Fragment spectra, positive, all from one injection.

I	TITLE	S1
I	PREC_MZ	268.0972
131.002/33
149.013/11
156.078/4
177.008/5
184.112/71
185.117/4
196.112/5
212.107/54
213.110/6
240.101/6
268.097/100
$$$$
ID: Ion formula probably C16H14NO3+. Likely class: Coumarins and derivatives. RT = 5.3 min.
Candidates for C16H15NO4 [M+H-H2O]+, with the chance of each: Coumarin 343, O=C(O)c1cc2cc3c4c(c2oc1=O)CCCN4CCC3 0.30 | other 0.70
Peak assignments: 268.097: precursor | 240.101: C15H14NO2+ (loss of CO) | 212.107: C14H14NO+ (loss of C2O2) | 196.112: C14H14N+ (loss of C2O3) | 184.112: C13H14N+ (loss of C3O3)

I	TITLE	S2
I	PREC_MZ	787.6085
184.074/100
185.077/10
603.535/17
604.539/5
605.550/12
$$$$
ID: Composition C44H85NO8P+; not identified further. The selected precursor is its M+1 isotope peak. RT = 6.8 min

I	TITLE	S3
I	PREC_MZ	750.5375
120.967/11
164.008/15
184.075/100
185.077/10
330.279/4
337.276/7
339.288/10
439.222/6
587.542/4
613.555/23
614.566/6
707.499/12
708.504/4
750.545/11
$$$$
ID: Ion formula probably C41H78NNaO7P+. Likely class: Glycerophospholipids. This ion alone may not settle the call. RT = 7.4 min.
Peak assignments: 750.545: precursor | 707.499: C39H73NaO7P+ (loss of C2H5N) | 614.566: C37H77NO3P+ | 613.555: C39H74NaO3+ | 439.222: C21H37NaO6P+ | 337.276: C21H37O3+ | 164.008: C2H8NNaO4P+

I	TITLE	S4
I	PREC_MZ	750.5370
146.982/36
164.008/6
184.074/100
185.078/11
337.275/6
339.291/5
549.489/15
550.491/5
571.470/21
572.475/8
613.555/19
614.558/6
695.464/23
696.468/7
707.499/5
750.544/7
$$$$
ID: C43H77NO7P+; most likely C43H76NO7P as [M+H]+. No structure assigned. Likely class: Glycerophospholipids. RT = 8.0 min.
Peak assignments: 750.544: precursor | 707.499: C41H72O7P+ (loss of C2H5N) | 613.555: C41H73O3+ | 549.489: C35H65O4+ | 339.291: C21H39O3+ | 337.275: C21H37O3+

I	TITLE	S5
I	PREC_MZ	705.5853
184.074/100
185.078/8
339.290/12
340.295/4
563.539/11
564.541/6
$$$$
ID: Ranked ion formulas (unconfirmed): C39H82N2O6P+ 0.13. RT = 8.5 min

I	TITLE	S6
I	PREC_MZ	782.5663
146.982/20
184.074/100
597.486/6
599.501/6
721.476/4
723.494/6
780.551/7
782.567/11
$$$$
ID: Ion formula probably C44H81NO8P+. Likely class: Glycerophospholipids. RT = 8.7 min.
Peak assignments: 782.567: precursor | 723.494: C41H72O8P+ (loss of C3H9N)

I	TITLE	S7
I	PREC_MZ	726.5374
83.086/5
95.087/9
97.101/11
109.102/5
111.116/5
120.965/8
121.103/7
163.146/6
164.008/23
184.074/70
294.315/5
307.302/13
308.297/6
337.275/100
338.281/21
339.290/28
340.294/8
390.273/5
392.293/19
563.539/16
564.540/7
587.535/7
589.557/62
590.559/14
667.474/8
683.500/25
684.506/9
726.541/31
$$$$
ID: A weak lead: PE O-34:1, C39H78NO7P, [M+Na]+. RT = 8.9 min.
Peak assignments: 726.541: precursor | 683.500: C37H73NaO7P+ (loss of C2H5N) | 667.474: C36H69NaO7P+ (loss of C3H9N) | 589.557: C37H74NaO3+ | 390.273: C18H42NNaO4P+ | 308.297: C20H38NO+ | 307.302: C21H39O+ | 294.315: C20H40N+ | 164.008: C2H8NNaO4P+ | 121.103: C9H13+ | 111.116: C8H15+ | 109.102: C8H13+ | 97.101: C7H13+ | 95.087: C7H11+ | 83.086: C6H11+

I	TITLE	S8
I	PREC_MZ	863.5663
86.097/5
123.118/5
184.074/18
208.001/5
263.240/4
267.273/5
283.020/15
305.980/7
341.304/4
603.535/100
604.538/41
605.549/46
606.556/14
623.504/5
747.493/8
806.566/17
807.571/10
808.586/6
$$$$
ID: C45H84O13P+; most likely C45H83O13P as [M+H]+. No structure assigned. RT = 9.1 min.
Peak assignments: 807.571: C43H84O11P+ (loss of C2O2) | 623.504: C34H72O7P+ | 603.535: C39H71O4+ | 341.304: C21H41O3+ | 283.020: C8H12O9P+ | 263.240: C18H31O+ | 123.118: C9H15+

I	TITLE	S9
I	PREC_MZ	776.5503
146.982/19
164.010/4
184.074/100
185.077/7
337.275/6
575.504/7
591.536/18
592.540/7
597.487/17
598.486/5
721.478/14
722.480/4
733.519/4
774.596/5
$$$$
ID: Ion formula probably C45H79NO7P+. Likely class: Glycerophospholipids. RT = 9.2 min.
Peak assignments: 733.519: C43H74O7P+ (loss of C2H5N) | 591.536: C38H71O4+ | 575.504: C37H67O4+ | 337.275: C21H37O3+ | 164.010: C4H7NO4P+

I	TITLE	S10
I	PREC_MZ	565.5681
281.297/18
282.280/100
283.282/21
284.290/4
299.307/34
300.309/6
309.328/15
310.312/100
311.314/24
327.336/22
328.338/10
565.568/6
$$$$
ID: [M+H]+ of C36H72N2O2; probably N-[2-(hexadecanoylamino)ethyl]octadecanamide, CCCCCCCCCCCCCCCCCC(=O)NCCNC(=O)CCCCCCCCCCCCCCC or a near isomer. Likely class: Fatty Acyls. RT = 9.5 min.
Candidates for C36H72N2O2 [M+H]+, with the chance of each: N-[2-(hexadecanoylamino)ethyl]octadecanamide, CCCCCCCCCCCCCCCCCC(=O)NCCNC(=O)CCCCCCCCCCCCCCC 0.73 | other 0.27
Peak assignments: 565.568: precursor | 327.336: C20H43N2O+ | 310.312: C20H40NO+ | 309.328: C20H41N2+ | 299.307: C18H39N2O+ | 282.280: C18H36NO+ | 281.297: C18H37N2+

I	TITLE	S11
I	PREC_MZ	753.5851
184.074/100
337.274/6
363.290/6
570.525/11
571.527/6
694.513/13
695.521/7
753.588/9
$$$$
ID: Ion formula probably C41H83N2NaO6P+. Likely class: Sphingolipids. RT = 9.6 min.
Peak assignments: 753.588: precursor | 694.513: C38H74NNaO6P+ (loss of C3H9N)

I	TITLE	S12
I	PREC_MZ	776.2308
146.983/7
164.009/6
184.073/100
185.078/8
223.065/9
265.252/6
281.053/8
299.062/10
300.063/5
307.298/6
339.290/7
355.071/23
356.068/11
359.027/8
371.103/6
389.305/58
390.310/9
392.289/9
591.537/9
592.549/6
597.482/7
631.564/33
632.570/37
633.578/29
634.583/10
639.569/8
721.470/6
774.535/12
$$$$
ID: Reads as siloxane background ion. A better scan would help confirm this. RT = 9.9 min

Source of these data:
Source: Homo sapiens
Acquired on: maXis
Extract: methanol
Run type: standard
Material: standard mix
Dataset: SEED - Saliva Metabolomics
